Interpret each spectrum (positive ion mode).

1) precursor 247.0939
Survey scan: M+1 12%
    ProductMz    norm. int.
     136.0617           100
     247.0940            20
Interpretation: Ion formula probably C10H11N6O2+. Elutes at 224 s. CE 35.
Annotated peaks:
  247.0940 = precursor
  136.0617 = C5H6N5+

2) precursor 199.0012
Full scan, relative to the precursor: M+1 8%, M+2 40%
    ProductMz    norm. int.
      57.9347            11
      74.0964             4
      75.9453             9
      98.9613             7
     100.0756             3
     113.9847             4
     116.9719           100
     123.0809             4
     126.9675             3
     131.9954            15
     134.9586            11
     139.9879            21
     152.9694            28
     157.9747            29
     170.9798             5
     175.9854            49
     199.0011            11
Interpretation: Likely inorganic or metal-containing ion. Elutes at 225 s. CE 35.

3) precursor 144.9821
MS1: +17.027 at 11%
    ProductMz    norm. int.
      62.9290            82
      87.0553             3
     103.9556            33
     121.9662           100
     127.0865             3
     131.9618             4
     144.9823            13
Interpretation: Likely inorganic or metal-containing ion. A better scan would help confirm this. Elutes at 225 s. CE 35.

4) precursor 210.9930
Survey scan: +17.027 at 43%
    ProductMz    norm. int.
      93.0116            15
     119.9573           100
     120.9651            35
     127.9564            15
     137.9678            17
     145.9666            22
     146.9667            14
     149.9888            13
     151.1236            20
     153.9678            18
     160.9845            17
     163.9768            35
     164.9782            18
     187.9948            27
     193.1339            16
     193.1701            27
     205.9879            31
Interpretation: Likely inorganic or metal-containing ion. Elutes at 226 s. CE 35.

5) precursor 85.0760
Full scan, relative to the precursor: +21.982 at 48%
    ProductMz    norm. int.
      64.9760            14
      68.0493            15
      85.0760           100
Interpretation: Ion formula C4H9N2+; adduct and structure open. A better scan would help confirm this. Elutes at 226 s. CE 35.
Annotated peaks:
  85.0760 = precursor
  68.0493 = C4H6N+ (loss of NH3)
Possible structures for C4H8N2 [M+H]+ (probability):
  20% 4-aminobutanenitrile, N#CCCCN
  4% 3,4-dihydro-2H-pyrrol-5-amine, NC1=NCCC1
  76% not listed

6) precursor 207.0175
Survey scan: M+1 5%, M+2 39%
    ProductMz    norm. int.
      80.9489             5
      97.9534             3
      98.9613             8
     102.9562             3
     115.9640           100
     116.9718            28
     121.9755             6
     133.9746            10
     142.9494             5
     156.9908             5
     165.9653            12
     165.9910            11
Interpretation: Likely inorganic or metal-containing ion. Elutes at 226 s. CE 35.

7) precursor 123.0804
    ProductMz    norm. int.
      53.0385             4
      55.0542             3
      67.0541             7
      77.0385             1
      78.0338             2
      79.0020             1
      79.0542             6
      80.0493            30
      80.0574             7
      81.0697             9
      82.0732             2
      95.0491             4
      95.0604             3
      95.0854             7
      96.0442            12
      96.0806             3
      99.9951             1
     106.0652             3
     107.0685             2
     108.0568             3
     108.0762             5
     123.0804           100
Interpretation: C8H11O+; most likely C8H10O as [M+H]+. No structure assigned. The spectrum may be mixed. Elutes at 226 s. CE 35.

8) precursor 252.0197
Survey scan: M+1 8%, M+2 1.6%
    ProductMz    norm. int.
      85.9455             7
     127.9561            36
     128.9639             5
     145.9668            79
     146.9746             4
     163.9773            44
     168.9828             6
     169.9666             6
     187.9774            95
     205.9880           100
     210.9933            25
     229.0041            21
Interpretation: Likely inorganic or metal-containing ion. Elutes at 227 s. CE 35.

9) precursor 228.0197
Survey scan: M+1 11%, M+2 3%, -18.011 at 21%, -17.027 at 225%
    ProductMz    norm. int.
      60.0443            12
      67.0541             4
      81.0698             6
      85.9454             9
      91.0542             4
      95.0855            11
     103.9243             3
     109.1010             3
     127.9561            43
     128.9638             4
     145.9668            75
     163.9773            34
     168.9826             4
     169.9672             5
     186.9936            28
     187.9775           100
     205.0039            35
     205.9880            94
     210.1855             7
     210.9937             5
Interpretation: Likely inorganic or metal-containing ion. Elutes at 227 s. CE 35.

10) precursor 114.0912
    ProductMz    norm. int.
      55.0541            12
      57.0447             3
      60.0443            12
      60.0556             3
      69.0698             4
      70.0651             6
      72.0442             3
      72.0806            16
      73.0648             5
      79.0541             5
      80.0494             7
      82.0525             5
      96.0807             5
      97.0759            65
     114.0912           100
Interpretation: Ion formula probably C6H12NO+. The spectrum may be mixed. Elutes at 227 s. CE 35.

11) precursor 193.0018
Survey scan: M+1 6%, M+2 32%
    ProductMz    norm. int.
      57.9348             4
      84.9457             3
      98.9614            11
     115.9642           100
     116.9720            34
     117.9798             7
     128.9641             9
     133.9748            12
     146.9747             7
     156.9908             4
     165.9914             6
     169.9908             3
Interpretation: Likely inorganic or metal-containing ion. Elutes at 227 s. CE 35.

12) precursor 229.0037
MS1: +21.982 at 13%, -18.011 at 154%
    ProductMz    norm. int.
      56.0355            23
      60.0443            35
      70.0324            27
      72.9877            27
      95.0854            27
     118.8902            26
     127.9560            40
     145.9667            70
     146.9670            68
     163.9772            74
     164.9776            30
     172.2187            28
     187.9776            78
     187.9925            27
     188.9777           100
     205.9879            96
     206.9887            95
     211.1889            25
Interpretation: Likely inorganic or metal-containing ion. Elutes at 228 s. CE 35.

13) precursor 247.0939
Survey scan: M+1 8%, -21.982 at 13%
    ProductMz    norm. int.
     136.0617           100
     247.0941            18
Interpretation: C10H11N6O2+; most likely C10H10N6O2 as [M+H]+. No structure assigned. A better scan would help confirm this. Elutes at 229 s. CE 35.
Annotated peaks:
  247.0941 = precursor
  136.0617 = C5H6N5+
Possible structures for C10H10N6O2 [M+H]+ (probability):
  8% Nc1ncnc2c1ncn2C1CCC(=O)NC1=O (in silico)
  3% O=C1CCC(C(=O)Nc2ncnc3nc[nH]c23)N1 (in silico)
  89% not listed

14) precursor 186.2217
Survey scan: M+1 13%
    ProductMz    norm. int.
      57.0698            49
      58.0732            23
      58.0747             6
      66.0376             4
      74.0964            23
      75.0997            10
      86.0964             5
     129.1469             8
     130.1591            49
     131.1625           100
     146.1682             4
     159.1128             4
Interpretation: Ion formula C12H28N+; adduct and structure open. Some main peaks are unassigned, so the spectrum may be mixed. Elutes at 229 s. CE 35.

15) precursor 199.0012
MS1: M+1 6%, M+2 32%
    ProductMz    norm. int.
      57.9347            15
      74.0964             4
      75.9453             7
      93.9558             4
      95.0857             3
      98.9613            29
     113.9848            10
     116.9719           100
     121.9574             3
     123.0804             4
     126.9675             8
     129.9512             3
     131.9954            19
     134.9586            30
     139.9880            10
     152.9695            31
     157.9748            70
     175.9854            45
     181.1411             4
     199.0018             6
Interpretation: Likely inorganic or metal-containing ion. Elutes at 229 s. CE 35.

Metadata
Sample origin: Homo sapiens
Mass spectrometer: Thermo Orbitrap Fusion Lumos Tribrid
Material: pre-infusion CD19 CAR-T cells
Method: HILIC positive mode
Clinical group: leukemia
Sample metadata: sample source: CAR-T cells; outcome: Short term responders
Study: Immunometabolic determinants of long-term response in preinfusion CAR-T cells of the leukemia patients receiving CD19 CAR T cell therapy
